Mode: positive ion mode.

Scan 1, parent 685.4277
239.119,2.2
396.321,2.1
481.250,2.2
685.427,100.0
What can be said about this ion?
Best ion formula, uncertain: C38H62NaO9+. A better scan would help confirm this. RT = 12.0 min

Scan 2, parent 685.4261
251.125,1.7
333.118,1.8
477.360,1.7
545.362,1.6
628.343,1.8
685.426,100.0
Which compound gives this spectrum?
Best ion formula, uncertain: C38H62NaO9+. A better scan would help confirm this. RT = 12.0 min.
Peaks:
  685.426 = C38H62NaO9+ precursor
  545.362 = C36H49O4+
  477.360 = C29H49O5+
  333.118 = C14H21O9+
  251.125 = C12H20NaO4+

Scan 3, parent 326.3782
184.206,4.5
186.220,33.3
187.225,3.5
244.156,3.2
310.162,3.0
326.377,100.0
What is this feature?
[M]+ of C22H48N; a weak lead is Didecyl-dimethylammonium, CCCCCCCCCC[N+](C)(C)CCCCCCCCCC or something close to it. RT = 12.1 min

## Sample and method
Sample origin: Pseudomonas aeruginosa
Acquired on: impact
Time: 72 h
Medium: Winstanley artificial sputum medium
Porcine gastric mucin % w/v: 0.5
Strain: PAO1
Setting: static 24-well plate, 37 C
Title: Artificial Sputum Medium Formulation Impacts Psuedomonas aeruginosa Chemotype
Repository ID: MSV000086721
